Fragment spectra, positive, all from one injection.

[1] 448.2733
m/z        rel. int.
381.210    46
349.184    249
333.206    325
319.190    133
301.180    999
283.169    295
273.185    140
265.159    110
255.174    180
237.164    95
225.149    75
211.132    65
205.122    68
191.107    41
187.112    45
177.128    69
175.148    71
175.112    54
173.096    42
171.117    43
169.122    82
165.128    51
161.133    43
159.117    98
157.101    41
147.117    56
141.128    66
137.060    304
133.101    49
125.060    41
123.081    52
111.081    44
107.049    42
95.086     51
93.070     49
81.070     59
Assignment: By mass alone: 169.122 C10H17O2+, 165.128 C11H17O+, 159.117 C12H15+, 147.117 C11H15+, 141.128 C9H17O+, 137.060 C8H9O2+, 123.081 C8H11O+, 95.086 C7H11+, 81.070 C6H9+. Eluted at 10.1 min.

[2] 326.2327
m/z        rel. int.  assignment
295.190    27
294.214    32
259.169    22
187.149    832
186.136    71
185.133    117
159.117    291        C12H15+
158.106    31
157.102    52         C12H13+
145.101    999        C11H13+
144.089    67
143.086    121        C11H11+
142.078    24
133.101    116        C10H13+
131.086    677        C10H11+
130.076    22
129.070    67         C10H9+
129.055    99         C6H9O3+
128.062    44
121.101    43         C9H13+
119.086    275        C9H11+
117.070    240        C9H9+
109.101    39
107.086    148        C8H11+
106.073    22
105.070    587        C8H9+
104.071    32
95.086     200        C7H11+
93.070     240        C7H9+
91.054     298        C7H7+
83.086     22
81.070     172        C6H9+
79.054     144        C6H7+
Assignment: Tentative composition C18H32NO4+. Another ion of the same compound would help confirm this. Eluted at 10.4 min.

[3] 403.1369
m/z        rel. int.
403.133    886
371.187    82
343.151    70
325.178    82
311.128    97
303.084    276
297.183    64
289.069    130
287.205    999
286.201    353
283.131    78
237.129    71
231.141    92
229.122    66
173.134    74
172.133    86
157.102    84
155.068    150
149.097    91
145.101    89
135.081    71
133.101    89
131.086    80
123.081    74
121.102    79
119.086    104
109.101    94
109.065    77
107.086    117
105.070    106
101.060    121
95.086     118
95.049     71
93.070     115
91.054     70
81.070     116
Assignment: By mass alone: 172.133 C9H18NO2+, 157.102 C12H13+, 149.097 C10H13O+, 145.101 C11H13+, 135.081 C9H11O+, 133.101 C10H13+, 131.086 C10H11+, 123.081 C8H11O+, 121.102 C9H13+, 119.086 C9H11+, 109.101 C8H13+, 109.065 C7H9O+, 107.086 C8H11+, 105.070 C8H9+, 101.060 C5H9O2+, 95.086 C7H11+, 95.049 C6H7O+, 93.070 C7H9+, 91.054 C7H7+, 81.070 C6H9+. Eluted at 9.4 min.

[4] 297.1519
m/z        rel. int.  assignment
297.152    999        C16H25O3S+ precursor
282.128    71         C15H22O3S+•
249.149    10         C15H21O3+
209.100    49         C12H17OS+
207.120    20         C13H19S+
192.097    75         C12H16S+•
191.089    13         C12H15S+
179.089    26         C11H15S+
177.074    27         C11H13S+
166.081    28         C10H14S+•
159.117    145        C12H15+
157.101    16         C12H13+
153.073    26         C9H13S+
151.058    9          C9H11S+
149.042    12         C9H9S+
145.101    29         C11H13+
144.093    16
137.042    19         C8H9S+
135.026    44         C8H7S+
133.101    30         C10H13+
131.086    156        C10H11+
129.070    19         C10H9+
125.042    20         C7H9S+
119.086    21         C9H11+
117.070    185        C9H9+
115.054    11         C9H7+
111.026    10         C6H7S+
109.101    11         C8H13+
107.086    16         C8H11+
105.070    68         C8H9+
105.037    10         C4H9OS+
95.086     19         C7H11+
93.070     30         C7H9+
91.054     93         C7H7+
81.070     39         C6H9+
79.054     45         C6H7+
Assignment: Tentative composition C16H25O3S+. Eluted at 10.1 min.

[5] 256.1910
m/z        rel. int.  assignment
242.148    25
224.166    183        C13H22NO2+
224.136    30
224.020    189
206.127    24
196.170    600        C12H22NO+
196.142    65
191.994    31
178.132    26
168.146    49
167.143    29
160.121    30
153.128    89         C10H17O+
149.133    87         C11H17+
135.117    48         C10H15+
132.102    65         C6H14NO2+
125.096    999        C8H13O+
123.117    26
122.105    50
121.102    30
111.081    61         C7H11O+
110.104    26
109.101    55         C8H13+
107.086    125        C8H11+
104.071    225        C4H10NO2+
97.101     122        C7H13+
97.065     27
96.089     39
95.086     104        C7H11+
93.070     77         C7H9+
90.055     286        C3H8NO2+
83.086     98         C6H11+
83.049     56         C5H7O+
82.073     55
81.070     99         C6H9+
79.054     57         C6H7+
Assignment: A weak lead: FA 11:1 amide of alanine, C14H25NO3, [M+H]+. Eluted at 9.7 min.

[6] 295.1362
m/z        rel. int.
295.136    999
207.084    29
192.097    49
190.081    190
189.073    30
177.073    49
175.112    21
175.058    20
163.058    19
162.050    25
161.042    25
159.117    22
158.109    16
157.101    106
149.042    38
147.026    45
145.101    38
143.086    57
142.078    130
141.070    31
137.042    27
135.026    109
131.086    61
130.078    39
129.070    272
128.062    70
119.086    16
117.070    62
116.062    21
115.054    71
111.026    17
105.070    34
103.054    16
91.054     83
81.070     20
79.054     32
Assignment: Candidate ion formulas, none certain: C16H23O3S+ 0.71. Under C16H23O3S+: fragments: 207.084 C12H15OS+, 189.073 C12H13S+, 177.073 C11H13S+, 175.112 C12H15O+, 175.058 C11H11S+, 163.058 C10H11S+, 161.042 C10H9S+, 159.117 C12H15+, 157.101 C12H13+, 149.042 C9H9S+, 147.026 C9H7S+, 145.101 C11H13+, 143.086 C11H11+, 141.070 C11H9+, 137.042 C8H9S+, 135.026 C8H7S+, 131.086 C10H11+, 129.070 C10H9+, 119.086 C9H11+, 117.070 C9H9+, 115.054 C9H7+, 111.026 C6H7S+, 105.070 C8H9+, 103.054 C8H7+, 91.054 C7H7+, 81.070 C6H9+, 79.054 C6H7+. Eluted at 10.2 min.

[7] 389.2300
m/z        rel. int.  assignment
389.231    171        C21H34NaO5+ precursor
339.196    239
321.185    253
315.195    569        C20H27O3+
294.215    244
283.169    999        C19H23O2+
267.138    606
265.159    480        C19H21O+
262.188    277
255.175    325        C18H23O+
237.164    429        C18H21+
229.123    170
227.144    404
227.109    158
226.136    160
223.113    191
213.128    170        C15H17O+
211.112    252        C15H15O+
209.133    281        C16H17+
209.098    162
199.112    527        C14H15O+
197.096    207        C14H13O+
195.117    418        C15H15+
193.102    165        C15H13+
183.117    225        C14H15+
181.101    436        C14H13+
169.101    177        C13H13+
167.086    292        C13H11+
163.112    175        C11H15O+
157.101    200        C12H13+
155.086    208        C12H11+
143.086    183        C11H11+
141.070    296        C11H9+
93.070     262        C7H9+
87.081     292        C5H11O+
85.065     224        C5H9O+
Assignment: Tentative composition C21H34NaO5+. This scan alone may not settle the call. Eluted at 10.2 min.

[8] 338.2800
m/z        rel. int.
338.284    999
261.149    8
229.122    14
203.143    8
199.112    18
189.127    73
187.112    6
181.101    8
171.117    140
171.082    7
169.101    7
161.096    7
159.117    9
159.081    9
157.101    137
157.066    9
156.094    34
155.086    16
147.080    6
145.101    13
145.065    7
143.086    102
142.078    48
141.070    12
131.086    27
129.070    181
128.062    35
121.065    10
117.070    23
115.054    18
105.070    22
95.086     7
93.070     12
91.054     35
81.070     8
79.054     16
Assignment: Candidate ion formulas, none certain: C19H36N3O2+ 0.09. By mass alone: 131.086 C10H11+, 129.070 C10H9+, 121.065 C8H9O+, 117.070 C9H9+, 115.054 C9H7+, 105.070 C8H9+, 93.070 C7H9+, 91.054 C7H7+, 79.054 C6H7+. Often a marker: 91.054 (benzyl or tropylium); isomers are possible. Eluted at 10.2 min.

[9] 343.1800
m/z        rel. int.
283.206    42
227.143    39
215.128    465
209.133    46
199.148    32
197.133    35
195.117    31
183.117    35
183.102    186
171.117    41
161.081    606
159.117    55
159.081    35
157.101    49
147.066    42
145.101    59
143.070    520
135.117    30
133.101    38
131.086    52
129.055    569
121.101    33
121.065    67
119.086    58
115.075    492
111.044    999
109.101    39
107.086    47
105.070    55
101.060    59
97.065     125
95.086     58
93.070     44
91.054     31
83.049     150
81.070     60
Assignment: Candidate ion formulas, none certain: C14H31O7S+ 0.22. By mass alone: 159.117 C12H15+, 145.101 C11H13+, 143.070 C7H11O3+, 131.086 C10H11+, 129.055 C6H9O3+, 121.065 C8H9O+, 119.086 C9H11+, 115.075 C6H11O2+, 111.044 C6H7O2+, 105.070 C8H9+, 101.060 C5H9O2+, 97.065 C6H9O+, 95.086 C7H11+, 83.049 C5H7O+, 81.070 C6H9+. Eluted at 9.4 min.

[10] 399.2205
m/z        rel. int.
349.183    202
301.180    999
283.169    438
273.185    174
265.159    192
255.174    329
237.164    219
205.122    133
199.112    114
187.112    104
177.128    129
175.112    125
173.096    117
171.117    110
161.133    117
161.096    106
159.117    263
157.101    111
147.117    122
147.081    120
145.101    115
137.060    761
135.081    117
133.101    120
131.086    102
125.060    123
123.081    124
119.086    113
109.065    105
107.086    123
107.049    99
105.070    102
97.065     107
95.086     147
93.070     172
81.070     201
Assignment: Candidate ion formulas, none certain: C21H35O5S+ 0.87. Under C21H35O5S+: fragment formulas: 349.183 C20H29O3S+, 301.180 C19H25O3+, 283.169 C19H23O2+, 273.185 C18H25O2+, 265.159 C19H21O+, 255.174 C18H23O+, 237.164 C18H21+, 205.122 C13H17O2+, 199.112 C14H15O+, 187.112 C13H15O+, 177.128 C12H17O+, 175.112 C12H15O+, 173.096 C12H13O+, 171.117 C13H15+, 161.133 C12H17+, 161.096 C11H13O+, 159.117 C12H15+, 157.101 C12H13+, 147.117 C11H15+, 147.081 C10H11O+, 145.101 C11H13+, 137.060 C8H9O2+, 135.081 C9H11O+, 133.101 C10H13+, 131.086 C10H11+, 125.060 C7H9O2+, 123.081 C8H11O+, 119.086 C9H11+, 109.065 C7H9O+, 107.086 C8H11+, 107.049 C7H7O+, 105.070 C8H9+, 97.065 C6H9O+, 95.086 C7H11+, 93.070 C7H9+, 81.070 C6H9+. Eluted at 10.1 min.

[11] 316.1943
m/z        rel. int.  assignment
270.189    139        C15H28NOS+
267.159    70
253.144    464
235.133    109
232.137    549        C11H22NO2S+
217.123    22
215.110    981        C11H19O2S+
207.138    36
197.100    21
189.128    65         C13H17O+
187.115    32
186.131    317        C10H20NS+
181.122    39
171.118    29
169.105    999        C10H17S+
161.133    57         C12H17+
157.105    72         C9H17S+
150.063    26
149.060    27
142.159    64         C9H20N+
135.117    109        C10H15+
127.058    94         C7H11S+
123.044    121        C7H7O2+
115.039    67         C5H7O3+
113.042    56         C6H9S+
109.101    21
107.086    44         C8H11+
102.091    69         C5H12NO+
95.086     34
93.070     41         C7H9+
86.097     36
81.070     35
Assignment: C16H30NO3S+; most likely C16H29NO3S as [M+H]+. No structure assigned. Eluted at 9.9 min.

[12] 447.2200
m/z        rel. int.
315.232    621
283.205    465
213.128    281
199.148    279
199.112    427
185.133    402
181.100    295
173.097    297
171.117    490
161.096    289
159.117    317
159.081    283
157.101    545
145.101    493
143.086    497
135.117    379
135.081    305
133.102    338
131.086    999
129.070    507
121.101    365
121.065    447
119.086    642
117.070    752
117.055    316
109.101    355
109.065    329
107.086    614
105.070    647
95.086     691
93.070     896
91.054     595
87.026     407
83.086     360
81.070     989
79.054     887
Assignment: Candidate ion formulas, none certain: C25H35O5S+ 0.71. Under C25H35O5S+: main product ions: 315.232 C21H31O2+, 213.128 C15H17O+, 199.148 C15H19+, 199.112 C14H15O+, 185.133 C14H17+, 173.097 C12H13O+, 171.117 C13H15+, 161.096 C11H13O+, 159.117 C12H15+, 159.081 C11H11O+, 157.101 C12H13+, 145.101 C11H13+, 143.086 C11H11+, 135.117 C10H15+, 135.081 C9H11O+, 133.102 C10H13+, 131.086 C10H11+, 129.070 C10H9+, 121.101 C9H13+, 121.065 C8H9O+, 119.086 C9H11+, 117.070 C9H9+, 117.055 C5H9O3+, 109.101 C8H13+, 109.065 C7H9O+, 107.086 C8H11+, 105.070 C8H9+, 95.086 C7H11+, 93.070 C7H9+, 91.054 C7H7+, 87.026 C4H7S+, 83.086 C6H11+, 81.070 C6H9+, 79.054 C6H7+. Eluted at 9.8 min.

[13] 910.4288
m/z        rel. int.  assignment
830.744    42
689.553    37
447.346    62         C28H47O4+
345.158    54
259.119    36
251.088    32
241.108    134        C12H17O5+
214.752    29
199.113    36
173.081    55         C8H13O4+
155.071    999        C8H11O3+
135.081    41         C9H11O+
133.101    39
133.087    31
121.101    37
121.065    33
109.101    40
109.065    33
107.086    40         C8H11+
107.049    31
93.070     41         C7H9+
91.929     30
89.060     35
87.044     113        C4H7O2+
83.086     30
83.050     35
79.055     34
Assignment: Tentative composition C41H68NO21+. Eluted at 10.2 min.

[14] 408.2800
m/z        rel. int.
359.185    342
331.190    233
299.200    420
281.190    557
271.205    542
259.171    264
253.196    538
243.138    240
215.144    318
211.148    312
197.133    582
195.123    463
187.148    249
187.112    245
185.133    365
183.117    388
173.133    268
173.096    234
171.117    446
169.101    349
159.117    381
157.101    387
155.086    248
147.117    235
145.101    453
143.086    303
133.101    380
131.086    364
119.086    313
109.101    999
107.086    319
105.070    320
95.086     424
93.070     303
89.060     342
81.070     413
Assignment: By mass alone: 173.133 C13H17+, 173.096 C12H13O+, 171.117 C13H15+, 169.101 C13H13+, 159.117 C12H15+, 157.101 C12H13+, 155.086 C12H11+, 147.117 C11H15+, 145.101 C11H13+, 143.086 C11H11+, 133.101 C10H13+, 131.086 C10H11+, 119.086 C9H11+, 109.101 C8H13+, 107.086 C8H11+, 105.070 C8H9+, 95.086 C7H11+, 93.070 C7H9+, 89.060 C4H9O2+, 81.070 C6H9+. Often a marker: 89.060 (polyethylene glycol unit); isomers are possible. Eluted at 9.7 min.

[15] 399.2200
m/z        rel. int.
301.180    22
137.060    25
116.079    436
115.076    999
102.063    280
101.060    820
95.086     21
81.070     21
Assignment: By mass alone: 115.076 C6H11O2+, 101.060 C5H9O2+. Eluted at 9.4 min.

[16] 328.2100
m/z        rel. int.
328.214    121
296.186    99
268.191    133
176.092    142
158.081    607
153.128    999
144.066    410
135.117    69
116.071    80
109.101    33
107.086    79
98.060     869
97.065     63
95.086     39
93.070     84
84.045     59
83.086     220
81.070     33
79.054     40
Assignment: Candidate ion formulas, none certain: C15H31NNaO5+ 0.15. By mass alone: 144.066 C6H10NO3+, 135.117 C10H15+, 116.071 C5H10NO2+, 107.086 C8H11+, 98.060 C5H8NO+, 97.065 C6H9O+, 93.070 C7H9+, 84.045 C4H6NO+, 83.086 C6H11+. Eluted at 9.9 min.

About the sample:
Source given for the study: environmental samples
MS platform: Q Exactive
Sample: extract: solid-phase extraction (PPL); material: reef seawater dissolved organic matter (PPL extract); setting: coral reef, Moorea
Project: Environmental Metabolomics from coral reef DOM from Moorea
